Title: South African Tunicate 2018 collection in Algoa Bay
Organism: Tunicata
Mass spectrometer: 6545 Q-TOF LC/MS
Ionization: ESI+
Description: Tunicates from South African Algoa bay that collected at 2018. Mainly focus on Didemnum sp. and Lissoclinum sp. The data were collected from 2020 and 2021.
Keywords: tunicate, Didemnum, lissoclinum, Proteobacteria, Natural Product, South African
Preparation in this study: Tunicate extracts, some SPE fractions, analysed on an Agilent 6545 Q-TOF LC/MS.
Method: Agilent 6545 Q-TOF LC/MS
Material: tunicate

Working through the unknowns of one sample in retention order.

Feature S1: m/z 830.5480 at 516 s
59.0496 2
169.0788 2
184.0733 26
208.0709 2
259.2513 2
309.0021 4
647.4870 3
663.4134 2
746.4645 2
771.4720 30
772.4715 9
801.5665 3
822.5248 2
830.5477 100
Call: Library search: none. Formula: undetermined. Neutral losses: C3H9N to 771.4720. Low-mass fragments fit 59.0496 C3H7O+.

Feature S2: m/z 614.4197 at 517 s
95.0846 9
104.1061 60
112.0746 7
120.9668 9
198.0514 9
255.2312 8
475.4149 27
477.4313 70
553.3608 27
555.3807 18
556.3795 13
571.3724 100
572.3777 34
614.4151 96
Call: Tentatively the lipid LPE 26:1 (C31H62NO7P, [M+Na]+). This scan alone may not settle the call.
Fragment ions: 614.4151: C31H62NNaO7P+ (precursor); 571.3724: C29H57NaO7P+ loss of C2H5N; 555.3807: C31H56O6P+ loss of H6NNaO; 553.3608: C29H55NaO6P+ loss of C2H7NO; 255.2312: C16H31O2+; 112.0746: C6H10NO+; 104.1061: C5H14NO+; 95.0846: C7H11+

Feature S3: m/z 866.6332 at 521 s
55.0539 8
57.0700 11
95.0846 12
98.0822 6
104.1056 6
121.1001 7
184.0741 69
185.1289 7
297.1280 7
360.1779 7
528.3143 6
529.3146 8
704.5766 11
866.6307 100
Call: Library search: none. Formula: undetermined. Neutral losses: C6H10O5 to 704.5766. Low-mass fragments fit 121.1001 C9H13+, 95.0846 C7H11+, 57.0700 C4H9+, 55.0539 C4H7+.

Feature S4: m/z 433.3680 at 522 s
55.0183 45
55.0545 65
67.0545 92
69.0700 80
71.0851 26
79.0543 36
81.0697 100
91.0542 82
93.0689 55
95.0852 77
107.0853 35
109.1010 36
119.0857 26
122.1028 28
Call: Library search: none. Candidate ion formulas, none certain: C28H49O3+ (score 0.88, explains 89%). Under C28H49O3+: peaks explained: 119.0857 C9H11+, 109.1010 C8H13+, 107.0853 C8H11+, 95.0852 C7H11+, 93.0689 C7H9+, 91.0542 C7H7+, 81.0697 C6H9+, 79.0543 C6H7+, 71.0851 C5H11+, 69.0700 C5H9+, 67.0545 C5H7+, 55.0545 C4H7+, 55.0183 C3H3O+.

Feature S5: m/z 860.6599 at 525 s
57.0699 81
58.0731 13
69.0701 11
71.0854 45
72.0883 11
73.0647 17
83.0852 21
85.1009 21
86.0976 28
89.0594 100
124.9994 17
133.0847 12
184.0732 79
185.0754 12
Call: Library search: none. Formula: undetermined. Low-mass fragments fit 89.0594 C4H9O2+, 85.1009 C6H13+, 83.0852 C6H11+, 73.0647 C4H9O+, 71.0854 C5H11+, 69.0701 C5H9+, 57.0699 C4H9+. Commonly read as 89.0594 (polyethylene glycol unit), though other structures fit.

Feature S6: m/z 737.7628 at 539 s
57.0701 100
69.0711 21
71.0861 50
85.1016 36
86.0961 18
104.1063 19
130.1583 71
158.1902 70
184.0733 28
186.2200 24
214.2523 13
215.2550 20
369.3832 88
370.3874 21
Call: Possibly a dimer of the ion at 369.3832. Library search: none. Formula: undetermined. Low-mass fragments fit 158.1902 C10H24N+, 130.1583 C8H20N+, 104.1063 C5H14NO+, 86.0961 C5H12N+, 85.1016 C6H13+, 71.0861 C5H11+, 57.0701 C4H9+. Commonly read as 104.1063 (choline), though other structures fit.

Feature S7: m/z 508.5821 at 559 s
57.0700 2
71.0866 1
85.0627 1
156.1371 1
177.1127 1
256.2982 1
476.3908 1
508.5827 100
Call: The ion is C35H74N+.

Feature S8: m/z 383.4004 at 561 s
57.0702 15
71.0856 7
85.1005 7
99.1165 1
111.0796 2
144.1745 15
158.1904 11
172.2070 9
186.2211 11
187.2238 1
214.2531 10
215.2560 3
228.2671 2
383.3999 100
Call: Best ion formula, uncertain: C24H51N2O+.
Fragment ions: 383.3999: C24H51N2O+ (precursor); 228.2671: C15H34N+ loss of C9H17NO; 214.2531: C14H32N+ loss of C10H19NO; 186.2211: C12H28N+ loss of C12H23NO; 158.1904: C10H24N+; 144.1745: C9H22N+; 111.0796: C7H11O+; 99.1165: C7H15+; 85.1005: C6H13+; 71.0856: C5H11+; 57.0702: C4H9+
Possible structures for C24H50N2O [M+H]+ (probability): 1-dodecyl-3-undecylurea, CCCCCCCCCCCCNC(=O)NCCCCCCCCCCC: 0.43; not listed: 0.57

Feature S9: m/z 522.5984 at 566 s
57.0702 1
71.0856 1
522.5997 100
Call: The ion is C36H76N+. Class: Organonitrogen compounds.
Fragment ions: 522.5997: C36H76N+ (precursor); 71.0856: C5H11+; 57.0702: C4H9+

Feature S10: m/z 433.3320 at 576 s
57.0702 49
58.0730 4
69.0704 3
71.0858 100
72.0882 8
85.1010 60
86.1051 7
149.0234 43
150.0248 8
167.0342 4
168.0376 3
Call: C27H45O4+; most likely C27H44O4 as [M+H]+. No structure assigned.
Fragment ions: 149.0234: C8H5O3+; 85.1010: C6H13+; 71.0858: C5H11+; 57.0702: C4H9+
Possible structures for C27H44O4 [M+H]+ (probability): CC(C)CCCCCCCOC(=O)c1ccccc1C(=O)OCCCCCCC(C)C: 0.14; 2-O-decyl 1-O-nonyl benzene-1,2-dicarboxylate, CCCCCCCCCCOC(=O)c1ccccc1C(=O)OCCCCCCCCC: 0.09; not listed: 0.77

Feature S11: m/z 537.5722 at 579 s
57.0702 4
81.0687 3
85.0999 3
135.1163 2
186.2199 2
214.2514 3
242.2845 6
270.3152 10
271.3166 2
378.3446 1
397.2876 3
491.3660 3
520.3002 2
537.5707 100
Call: Best ion formula, uncertain: C35H73N2O+.

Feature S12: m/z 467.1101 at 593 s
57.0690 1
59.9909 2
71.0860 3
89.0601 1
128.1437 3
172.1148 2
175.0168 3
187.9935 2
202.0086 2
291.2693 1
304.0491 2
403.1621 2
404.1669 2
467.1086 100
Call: Tentatively CC(C)(C)CC1NC(C(=O)O)C(c2cccc(Cl)c2F)C1(C#N)c1ccc(Cl)cc1F (C23H22Cl2F2N2O2, [M+H]+). This scan alone may not settle the call.
Fragment ions: 467.1086: C23H23Cl2F2N2O2+ (precursor); 128.1437: C8H18N+; 71.0860: C5H11+; 57.0690: C4H9+
Possible structures for C23H22Cl2F2N2O2 [M+H]+ (probability): CC(C)(C)CC1NC(C(=O)O)C(c2cccc(Cl)c2F)C1(C#N)c1ccc(Cl)cc1F: 0.62; not listed: 0.38

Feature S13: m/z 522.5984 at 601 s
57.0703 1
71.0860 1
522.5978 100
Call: Best ion formula, uncertain: C36H76N+. This scan alone may not settle the call.
Fragment ions: 522.5978: C36H76N+ (precursor); 71.0860: C5H11+; 57.0703: C4H9+

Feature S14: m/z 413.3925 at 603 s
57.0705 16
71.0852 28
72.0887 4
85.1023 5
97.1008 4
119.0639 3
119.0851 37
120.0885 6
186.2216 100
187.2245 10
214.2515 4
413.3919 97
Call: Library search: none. Candidate ion formulas, none certain: C25H53N2S+ (score 0.11, explains 70%). Low-mass fragments fit 119.0851 C9H11+, 71.0852 C5H11+, 57.0705 C4H9+.

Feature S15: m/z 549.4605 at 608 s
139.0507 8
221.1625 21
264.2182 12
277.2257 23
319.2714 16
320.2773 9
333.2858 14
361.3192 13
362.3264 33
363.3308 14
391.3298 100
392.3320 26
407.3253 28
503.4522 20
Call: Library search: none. Candidate ion formulas, none certain: C33H61N2O4+ (score 0.27, explains 80%). Neutral losses: CH2O2 to 503.4522.
